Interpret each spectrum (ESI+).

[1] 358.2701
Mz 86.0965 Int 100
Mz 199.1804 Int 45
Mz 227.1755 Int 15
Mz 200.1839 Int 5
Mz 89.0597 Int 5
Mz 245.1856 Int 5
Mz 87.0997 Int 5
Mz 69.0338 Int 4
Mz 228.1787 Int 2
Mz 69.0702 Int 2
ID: Likely formula C18H35N3O4 ([M+H]+, ion C18H36N3O4+). Retention 153 s.
Ranked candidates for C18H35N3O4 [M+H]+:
- Leu-leu-leu, CC(C)CC(N)C(=O)NC(CC(C)C)C(=O)NC(CC(C)C)C(=O)O 0.15
- Ile-Ile-Ile, CCC(C)C(N)C(=O)NC(C(=O)NC(C(=O)O)C(C)CC)C(C)CC 0.04
- none of these 0.81
Peaks:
- m/z 245.1856 C12H25N2O3+
- m/z 227.1755 C12H23N2O2+
- m/z 199.1804 C11H23N2O+
- m/z 86.0965 C5H12N+

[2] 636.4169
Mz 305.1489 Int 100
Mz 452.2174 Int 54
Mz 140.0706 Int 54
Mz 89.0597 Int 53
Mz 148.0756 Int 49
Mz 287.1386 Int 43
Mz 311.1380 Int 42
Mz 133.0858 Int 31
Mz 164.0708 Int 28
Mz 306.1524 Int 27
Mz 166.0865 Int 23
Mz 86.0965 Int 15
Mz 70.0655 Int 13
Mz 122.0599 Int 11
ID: Ion formula probably C28H62NO14+. This spectrum alone may not be enough to confirm it. Retention 152 s.
Peaks:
- m/z 311.1380 C15H21NO6+•
- m/z 166.0865 C9H12NO2+
- m/z 164.0708 C9H10NO2+
- m/z 133.0858 C6H13O3+
- m/z 89.0597 C4H9O2+

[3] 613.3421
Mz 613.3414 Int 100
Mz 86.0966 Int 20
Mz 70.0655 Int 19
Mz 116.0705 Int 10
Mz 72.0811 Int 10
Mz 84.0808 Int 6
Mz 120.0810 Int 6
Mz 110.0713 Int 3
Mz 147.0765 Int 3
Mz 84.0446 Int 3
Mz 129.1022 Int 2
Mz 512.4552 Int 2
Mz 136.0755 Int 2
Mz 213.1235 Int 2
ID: Low-mass fragments fit 147.0765 C5H11N2O3+, 120.0810 C8H10N+, 116.0705 C5H10NO2+, 86.0966 C5H12N+, 84.0808 C5H10N+, 84.0446 C4H6NO+, 72.0811 C4H10N+, 70.0655 C4H8N+. Possible markers: 120.0810 (phenylalanine immonium), 86.0966 (leucine or isoleucine immonium), 84.0808 (lysine or pipecolate immonium). Retention 152 s.

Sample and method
Organism or sample type: Mus musculus
Instrument: Q Exactive
Preparation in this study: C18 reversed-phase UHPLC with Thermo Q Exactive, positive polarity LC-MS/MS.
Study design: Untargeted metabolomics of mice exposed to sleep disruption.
Treatment: sleep disruption (group not specified)
Method: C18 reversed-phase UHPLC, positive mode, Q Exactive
Strain: C57BL/6N
Project: ONR MouseStudy
MassIVE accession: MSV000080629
